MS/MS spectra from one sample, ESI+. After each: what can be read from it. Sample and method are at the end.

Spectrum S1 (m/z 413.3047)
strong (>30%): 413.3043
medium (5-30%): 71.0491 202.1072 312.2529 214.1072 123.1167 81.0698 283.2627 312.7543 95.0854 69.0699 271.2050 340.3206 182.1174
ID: Small ions: 123.1167 C9H15+, 95.0854 C7H11+, 81.0698 C6H9+, 71.0491 C4H7O+, 69.0699 C5H9+. Observed at 417 s.

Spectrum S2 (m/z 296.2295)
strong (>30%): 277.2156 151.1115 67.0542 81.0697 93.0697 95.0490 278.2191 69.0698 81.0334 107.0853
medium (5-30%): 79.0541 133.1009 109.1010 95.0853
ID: A weak lead: FA 18:3;O, C18H30O3, [M+H]+. What was isolated is the M+1 isotope of that ion. Estimated probability 0.52. Observed at 406 s.

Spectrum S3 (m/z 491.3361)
strong (>30%): 299.2000 [C20H27O2+] 331.2261 [C21H31O3+] 473.3258 [C29H45O5+ (loss of H2O)] 147.1166 [C11H15+]
medium (5-30%): 281.1895 415.2831 [C26H39O4+ (loss of C3H8O2)] 491.3392 [precursor] 451.2810 271.2052 [C19H27O+] 300.2032 113.0580 133.1010 [C10H13+] 85.0633 332.2296
ID: Ion C29H47O6+, likely [M+H]+ of C29H46O6; structure open. Estimated probability 0.81. Observed at 409 s.

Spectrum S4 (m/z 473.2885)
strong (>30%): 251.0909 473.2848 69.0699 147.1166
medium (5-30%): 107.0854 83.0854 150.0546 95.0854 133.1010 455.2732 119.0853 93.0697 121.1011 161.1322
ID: Formula candidates: C28H41O6+ (score 0.68, explains 90%). Assuming C28H41O6+: assigned ions: 251.0909 C13H15O5+, 161.1322 C12H17+, 147.1166 C11H15+, 133.1010 C10H13+, 119.0853 C9H11+, 107.0854 C8H11+, 95.0854 C7H11+, 93.0697 C7H9+, 83.0854 C6H11+, 69.0699 C5H9+. Observed at 413 s.

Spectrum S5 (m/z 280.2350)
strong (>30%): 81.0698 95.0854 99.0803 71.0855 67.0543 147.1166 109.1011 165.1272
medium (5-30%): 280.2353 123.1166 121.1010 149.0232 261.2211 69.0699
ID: Ion formula probably C18H31O2+. What was isolated is the M+1 isotope of that ion. Estimated probability 0.79. Observed at 418 s.

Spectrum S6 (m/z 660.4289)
strong (>30%): 660.4293 [precursor] 561.3610 [C28H50N4NaO6+ (loss of C5H9NO)]
medium (5-30%): 490.3246 [C25H45N3NaO5+] 377.2404 [C19H34N2NaO4+] 89.0596 562.3640
weak (<5%): 444.3181 133.0859 184.0731 [C10H11NNaO+] 177.0882 [C9H14NaO2+] 491.3274 207.0988 [C10H16NaO3+] 515.3561 [C27H48N4NaO4+] 341.2056
ID: [M+Na]+ of C33H59N5O7; a weak lead is Isariin, CCCCCCCCCC1CC(=O)NCC(=O)NC(C(C)C)C(=O)NC(CC(C)C)C(=O)NC(C)C(=O)NC(C(C)C)C(=O)O1 or something close to it. Likely class: Peptidomimetics. Estimated probability 0.52. Observed at 420 s.
Structure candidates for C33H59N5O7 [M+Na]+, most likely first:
Isariin, CCCCCCCCCC1CC(=O)NCC(=O)NC(C(C)C)C(=O)NC(CC(C)C)C(=O)NC(C)C(=O)NC(C(C)C)C(=O)O1: 0.16
CCCCCCCC(C)C1CC(=O)NCC(=O)NC(C(C)C)C(=O)NC(CC(C)C)C(=O)NC(C)C(=O)NC(C(C)C)C(=O)O1 (in silico): 0.05
CCCCCCCCCC1CC(=O)NCC(=O)NC(C(C)C)C(=O)NC(C(C)CC)C(=O)NC(C)C(=O)NC(C(C)C)C(=O)O1: 0.03
other: 0.76

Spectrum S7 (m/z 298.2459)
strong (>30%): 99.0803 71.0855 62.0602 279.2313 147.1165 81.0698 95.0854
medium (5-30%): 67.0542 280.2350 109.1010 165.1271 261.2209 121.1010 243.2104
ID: Ion formula probably C18H33O3+. What was isolated is the M+1 isotope of that ion. Estimated probability 0.84. Observed at 417 s.

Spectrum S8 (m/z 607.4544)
strong (>30%): 277.2157 [C18H29O2+] 109.1010 [C8H13+] 67.0542 [C5H7+] 194.1173 81.0698 [C6H9+] 453.3058 173.1173 [C9H17O3+] 125.0959 [C8H13O+] 189.1119 [C9H17O4+] 95.0854 [C7H11+] 93.0697 [C7H9+] 481.3007 97.1011 [C7H13+]
medium (5-30%): 99.0803 [C6H11O+]
ID: Ion formula probably C36H63O7+. Another ion of the same compound would help confirm this. Estimated probability 0.74. Observed at 430 s.

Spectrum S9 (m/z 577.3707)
strong (>30%): 135.0802 [C9H11O+] 309.2054 [C18H29O4+] 173.0958 [C12H13O+]
medium (5-30%): 101.0596 [C5H9O2+] 253.1430 [C14H21O4+] 191.1064 [C12H15O2+] 175.1115 [C12H15O+] 101.0959 [C6H13O+] 119.0701 [C5H11O3+] 57.0701 [C4H9+] 310.2087 235.1324 [C14H19O3+] 175.1327 [C9H19O3+]
weak (<5%): 136.0838
ID: Ion C33H53O8+, likely [M+H]+ of C33H52O8; structure open. Estimated probability 0.79. Observed at 428 s.
Structure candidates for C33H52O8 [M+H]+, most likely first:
CCCCOCCOCC(O)COc1ccc(C(C)(C)c2ccc(OCC(O)COCCOCCCC)cc2)cc1 (in silico): 0.17
other: 0.83

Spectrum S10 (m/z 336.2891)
strong (>30%): 276.2680 [C19H34N+ (loss of C2H4O2)] 60.0446 [C2H6NO+] 69.0699 [C5H9+] 259.2416 [C19H31+ (loss of C2H7NO2)]
medium (5-30%): 81.0698 [C6H9+] 156.1017 [C8H14NO2+] 95.0854 [C7H11+] 96.0806 [C6H10N+] 133.1010 [C10H13+] 83.0854 [C6H11+] 79.0541 [C6H7+] 105.0698 [C8H9+] 97.1010 [C7H13+] 67.0543 [C5H7+]
ID: Composition C21H38NO2+; not identified further. Estimated probability 1.00. Observed at 416 s.
Structure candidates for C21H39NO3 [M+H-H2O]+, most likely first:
CCCCCCCCCCCCCC1=C(C(O)C(CO)NC(C)=O)C1: 0.13
other: 0.87

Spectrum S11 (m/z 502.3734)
strong (>30%): 89.0596 133.0858 359.2057 [C18H31O7+] 121.0646 [C8H9O+] 71.0855 [C5H11+] 165.0908 [C10H13O2+] 485.3466 [C27H49O7+ (loss of NH3)] 291.2314
medium (5-30%): 85.1011 [C6H13+] 247.2053 [C17H27O+] 177.1120 57.0701 [C4H9+] 209.1169 [C12H17O3+] 147.0803 [C10H11O+]
ID: [M+NH4]+ of C27H48O7; a weak lead is CCCCCCCCCc1ccc(OCCOCCOCCOCCOCCOCCO)cc1 or something close to it. Likely class: Benzene and substituted derivatives. Estimated probability 0.51. Observed at 425 s.
Structure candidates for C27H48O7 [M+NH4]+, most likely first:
CCCCCCC(C)(C)c1ccc(OCCOCCOCCOCCOCCOCCO)cc1: 0.21
CCCCCCCCCc1ccc(OCCOCCOCCOCCOCCOCCO)cc1: 0.14
other: 0.65

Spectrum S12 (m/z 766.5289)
strong (>30%): 89.0596 [C4H9O2+] 133.0858 [C6H13O3+] 71.0855 [C5H11+]
medium (5-30%): 87.0440 [C4H7O2+] 291.2313 [C19H31O2+] 85.1011 [C6H13+] 247.2052 [C17H27O+] 177.1120 [C8H17O4+] 57.0701 [C4H9+] 121.0646 [C8H9O+] 131.0701 [C6H11O3+] 147.0802 [C10H11O+] 175.0964 [C8H15O4+] 165.0909 [C10H13O2+]
ID: [M+NH4]+ of C39H72O13; a weak lead is CCCCCCCCCc1ccc(OCCOCCOCCOCCOCCOCCOCCOCCOCCOCCOCCOCCO)cc1 or something close to it. Estimated probability 0.52. Observed at 419 s.
Structure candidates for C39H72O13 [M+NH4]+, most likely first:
CCCCCCCCCc1ccc(OCCOCCOCCOCCOCCOCCOCCOCCOCCOCCOCCOCCO)cc1: 0.33
CCCCCCC(C)(C)c1ccc(OCCOCCOCCOCCOCCOCCOCCOCCOCCOCCOCCOCCO)cc1: 0.04
other: 0.63

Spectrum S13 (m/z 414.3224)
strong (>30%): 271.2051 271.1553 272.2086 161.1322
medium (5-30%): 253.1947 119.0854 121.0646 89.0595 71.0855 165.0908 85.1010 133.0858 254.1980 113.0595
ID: Small ions: 161.1322 C12H17+, 133.0858 C6H13O3+, 121.0646 C8H9O+, 119.0854 C9H11+, 113.0595 C6H9O2+, 89.0595 C4H9O2+, 85.1010 C6H13+, 71.0855 C5H11+. Often a marker: 89.0595 (polyethylene glycol unit); isomers are possible. Observed at 428 s.

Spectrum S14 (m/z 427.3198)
strong (>30%): 71.0491 [C4H7O+] 427.3199 [precursor]
medium (5-30%): 267.1739 [C19H23O+] 69.0699 [C5H9+] 123.1166 [C9H15+] 133.1010 [C10H13+] 95.0854 [C7H11+] 324.3252 409.3140 269.1895 [C19H25O+] 107.0854 [C8H11+] 83.0854 [C6H11+] 149.1323 [C11H17+] 81.0698 [C6H9+]
ID: Ion C28H43O3+, likely [M+H]+ of C28H42O3; structure open. Estimated probability 0.76. Observed at 430 s.

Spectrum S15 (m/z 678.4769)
strong (>30%): 89.0596 [C4H9O2+] 133.0858 [C6H13O3+] 71.0855 [C5H11+]
medium (5-30%): 291.2314 [C19H31O2+] 85.1011 [C6H13+] 87.0440 [C4H7O2+] 177.1120 [C8H17O4+] 247.2054 [C17H27O+] 57.0701 [C4H9+] 121.0646 [C8H9O+] 165.0907 [C10H13O2+] 147.0802 [C10H11O+] 131.0701 [C6H11O3+] 661.4515 [C35H65O11+ (loss of NH3)]
ID: [M+NH4]+ of C35H64O11; a weak lead is CCCCCCCCCc1ccc(OCCOCCOCCOCCOCCOCCOCCOCCOCCOCCO)cc1 or something close to it. Likely class: Phenol ethers. Estimated probability 0.52. Observed at 424 s.
Structure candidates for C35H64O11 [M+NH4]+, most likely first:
CCCCCCCCCc1ccc(OCCOCCOCCOCCOCCOCCOCCOCCOCCOCCO)cc1: 0.18
CCCCCCC(C)(C)c1ccc(OCCOCCOCCOCCOCCOCCOCCOCCOCCOCCO)cc1: 0.14
CC(C)CC(C)CC(C)c1ccc(OCCOCCOCCOCCOCCOCCOCCOCCOCCOCCO)cc1: 0.06
other: 0.62

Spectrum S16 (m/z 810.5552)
strong (>30%): 89.0596 [C4H9O2+] 133.0858 [C6H13O3+] 71.0855 [C5H11+] 87.0440 [C4H7O2+]
medium (5-30%): 291.2314 [C19H31O2+] 85.1011 [C6H13+] 247.2053 [C17H27O+] 177.1120 [C8H17O4+] 57.0701 [C4H9+] 121.0647 [C8H9O+] 131.0702 [C6H11O3+] 147.0802 [C10H11O+] 165.0909 [C10H13O2+] 175.0967 [C8H15O4+]
ID: [M+NH4]+ of C41H76O14; a weak lead is CCCCCCCCCc1ccc(OCCOCCOCCOCCOCCOCCOCCOCCOCCOCCOCCOCCOCCO)cc1 or something close to it. Estimated probability 0.52. Observed at 420 s.
Structure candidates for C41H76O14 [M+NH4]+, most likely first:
CCCCCCCCCc1ccc(OCCOCCOCCOCCOCCOCCOCCOCCOCCOCCOCCOCCOCCO)cc1: 0.23
CCCCCCC(C)(C)c1ccc(OCCOCCOCCOCCOCCOCCOCCOCCOCCOCCOCCOCCOCCO)cc1: 0.05
CCC(C)CCC(CC)c1ccc(OCCOCCOCCOCCOCCOCCOCCOCCOCCOCCOCCOCCOCCO)cc1: 0.05
CCCCCC(C)(CC)c1ccc(OCCOCCOCCOCCOCCOCCOCCOCCOCCOCCOCCOCCOCCO)cc1: 0.03
other: 0.64

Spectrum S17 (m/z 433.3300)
strong (>30%): 273.2208 [C19H29O+]
medium (5-30%): 255.2103 [C19H27+] 119.0853 [C9H11+] 161.1321 [C12H17+] 415.3196 [C27H43O3+ (loss of H2O)] 433.3303 [precursor] 274.2242 272.2086 357.2778 [C24H37O2+ (loss of C3H8O2)] 85.0647 [C5H9O+] 113.0595 [C6H9O2+] 147.1166 [C11H15+]
weak (<5%): 416.3242 271.2054
ID: [M+H]+ of C27H44O4; a weak lead is Barbourgenin, CC1C2C(CC3C4CCC5CC(O)CCC5(C)C4CCC32C)OC12CCC(CO)CO2 or something close to it. Estimated probability 0.51. Observed at 411 s.

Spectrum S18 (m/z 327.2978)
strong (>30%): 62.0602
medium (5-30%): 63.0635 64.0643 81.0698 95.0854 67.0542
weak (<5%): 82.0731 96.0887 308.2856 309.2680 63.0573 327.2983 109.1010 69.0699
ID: Small ions: 95.0854 C7H11+, 81.0698 C6H9+, 67.0542 C5H7+, 62.0602 C2H8NO+. Observed at 429 s.

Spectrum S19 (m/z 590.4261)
strong (>30%): 89.0595 133.0857 71.0855 [C5H11+] 291.2312 [C19H31O2+]
medium (5-30%): 85.1010 [C6H13+] 247.2052 [C17H27O+] 121.0646 [C8H9O+] 177.1120 57.0701 [C4H9+] 165.0907 [C10H13O2+] 573.3976 [C31H57O9+ (loss of NH3)] 87.0439 [C4H7O2+] 147.0802 [C10H11O+] 447.2581 [C22H39O9+]
ID: [M+NH4]+ of C31H56O9; a weak lead is CCCCCCCCCc1ccc(OCCOCCOCCOCCOCCOCCOCCOCCO)cc1 or something close to it. Likely class: Phenol ethers. Estimated probability 0.52. Observed at 422 s.
Structure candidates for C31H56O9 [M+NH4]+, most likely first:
CCCCCCCCCc1ccc(OCCOCCOCCOCCOCCOCCOCCOCCO)cc1: 0.30
CCCCCCC(C)(C)c1ccc(OCCOCCOCCOCCOCCOCCOCCOCCO)cc1: 0.20
other: 0.50

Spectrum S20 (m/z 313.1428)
strong (>30%): 91.0541 [C7H7+] 149.0231 [C8H5O3+]
medium (5-30%): 295.2263 277.2158 137.0596 [C8H9O2+]
weak (<5%): 167.1427 109.0647 [C7H9O+] 71.0855 83.0854 81.0698 92.0574 57.0701 95.0854 99.0803
ID: Likely Benzyl butyl phthalate, CCCCOC(=O)c1ccccc1C(=O)OCc1ccccc1 or a close isomer (C19H20O4, [M+H]+). Likely class: Benzene and substituted derivatives. Estimated probability 0.90. Observed at 412 s.
Structure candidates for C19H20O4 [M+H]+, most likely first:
Benzyl butyl phthalate, CCCCOC(=O)c1ccccc1C(=O)OCc1ccccc1: 0.90
other: 0.10

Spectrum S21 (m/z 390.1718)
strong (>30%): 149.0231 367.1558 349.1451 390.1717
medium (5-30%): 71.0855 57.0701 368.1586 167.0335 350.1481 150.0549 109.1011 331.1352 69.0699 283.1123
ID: Small ions: 109.1011 C8H13+, 71.0855 C5H11+, 69.0699 C5H9+, 57.0701 C4H9+. Observed at 407 s.

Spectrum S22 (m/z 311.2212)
strong (>30%): 293.2109 [C18H29O3+ (loss of H2O)] 62.0602 137.0595 [C8H9O2+]
medium (5-30%): 275.2002 [C18H27O2+ (loss of 2 H2O)] 81.0698 [C6H9+] 109.0646 [C7H9O+] 165.1272 [C11H17O+] 294.2142 95.0854 [C7H11+] 67.0543 [C5H7+] 83.0854 [C6H11+] 107.0853 [C8H11+] 99.0803 [C6H11O+] 125.0958 [C8H13O+]
ID: Ion C18H31O4+, likely [M+H]+ of C18H30O4; structure open. Estimated probability 0.84. Observed at 408 s.

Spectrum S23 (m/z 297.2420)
strong (>30%): 279.2314 [C18H31O2+ (loss of H2O)] 81.0698 [C6H9+] 95.0854 [C7H11+] 109.1011 [C8H13+] 67.0543 [C5H7+] 135.1166 [C10H15+] 69.0699 [C5H9+] 121.1010 107.0854 [C8H11+] 83.0854 [C6H11+] 153.1271 [C10H17O+] 261.2210 [C18H29O+ (loss of 2 H2O)] 97.1010 [C7H13+] 183.1377 [C11H19O2+]
ID: A weak lead: FA 18:1;O2, C18H34O4, [M+H-H2O]+. Estimated probability 0.54. Observed at 427 s.

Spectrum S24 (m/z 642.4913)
strong (>30%): 277.2157 [C18H29O2+] 189.1119 [C9H17O4+] 173.1173 [C9H17O3+] 125.0960 [C8H13O+] 81.0698 [C6H9+] 67.0542 [C5H7+] 109.1011 [C8H13+]
medium (5-30%): 295.2262 [C18H31O3+] 97.1011 [C7H13+] 95.0854 [C7H11+] 151.1116 [C10H15O+] 99.0803 [C6H11O+] 93.0698 [C7H9+] 161.1322 [C12H17+]
ID: Ion formula probably C36H68NO8+. This scan alone may not settle the call. Estimated probability 0.73. Observed at 430 s.

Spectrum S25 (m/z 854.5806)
strong (>30%): 89.0596 [C4H9O2+] 133.0858 [C6H13O3+] 87.0440 [C4H7O2+] 71.0855 [C5H11+]
medium (5-30%): 291.2314 [C19H31O2+] 247.2053 [C17H27O+] 85.1011 [C6H13+] 177.1120 [C8H17O4+] 131.0702 [C6H11O3+] 121.0646 [C8H9O+] 147.0802 [C10H11O+] 175.0965 [C8H15O4+] 854.5811 [precursor] 130.0861
ID: [M+NH4]+ of C43H80O15; a weak lead is CCCCCCCCCc1ccc(OCCOCCOCCOCCOCCOCCOCCOCCOCCOCCOCCOCCOCCOCCO)cc1 or something close to it. Likely class: Phenol ethers. Estimated probability 0.52. Observed at 419 s.
Structure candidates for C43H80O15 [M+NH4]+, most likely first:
CCCCCCCCCc1ccc(OCCOCCOCCOCCOCCOCCOCCOCCOCCOCCOCCOCCOCCOCCO)cc1: 0.33
CCC(C)CCC(CC)c1ccc(OCCOCCOCCOCCOCCOCCOCCOCCOCCOCCOCCOCCOCCOCCO)cc1: 0.06
CCCCCCC(C)(C)c1ccc(OCCOCCOCCOCCOCCOCCOCCOCCOCCOCCOCCOCCOCCOCCO)cc1: 0.04
other: 0.57

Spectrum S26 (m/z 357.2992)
strong (>30%): 317.2081 121.1010 95.0854 [C7H11+] 265.2523 [C18H33O+ (loss of C3H8O3)] 135.1167 [C10H15+] 339.2886 [C21H39O3+ (loss of H2O)] 81.0698 [C6H9+] 247.2417 [C18H31+] 172.0602 83.0854 [C6H11+] 69.0699 [C5H9+] 109.1011 [C8H13+] 97.1011 [C7H13+] 67.0542 [C5H7+]
ID: Composition C21H41O4+; not identified further. Likely class: Glycerolipids. Estimated probability 1.00. Observed at 417 s.

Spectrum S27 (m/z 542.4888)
strong (>30%): 542.4886 [precursor] 200.1643 [C11H22NO2+]
medium (5-30%): 326.3048 [C20H40NO2+] 201.1677 182.1538 [C11H20NO+]
weak (<5%): 134.0447 [C4H8NO4+] 98.0600 69.0699 72.0808 88.0392 86.0600 156.1381 409.3097 116.0341
ID: Ion formula probably C31H64N3O4+. Estimated probability 0.58. Observed at 420 s.

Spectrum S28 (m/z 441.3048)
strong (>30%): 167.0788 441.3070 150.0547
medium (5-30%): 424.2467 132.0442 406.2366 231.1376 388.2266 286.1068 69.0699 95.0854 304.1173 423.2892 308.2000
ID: Small ions: 95.0854 C7H11+, 69.0699 C5H9+. Observed at 409 s.

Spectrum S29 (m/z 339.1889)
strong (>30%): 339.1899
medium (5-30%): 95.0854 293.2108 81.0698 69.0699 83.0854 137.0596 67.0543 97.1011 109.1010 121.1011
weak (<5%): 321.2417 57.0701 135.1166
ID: Small ions: 137.0596 C8H9O2+, 135.1166 C10H15+, 109.1010 C8H13+, 97.1011 C7H13+, 95.0854 C7H11+, 83.0854 C6H11+, 81.0698 C6H9+, 69.0699 C5H9+, 67.0543 C5H7+, 57.0701 C4H9+. Observed at 408 s.

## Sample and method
Organism or sample type: Alternaria
Instrument: Q Exactive
Time: 3 weeks
Material: fungal culture extract
Method: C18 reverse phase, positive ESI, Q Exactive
Extract: ethyl acetate
Project: Chemical and Genetic Fungal Diversity
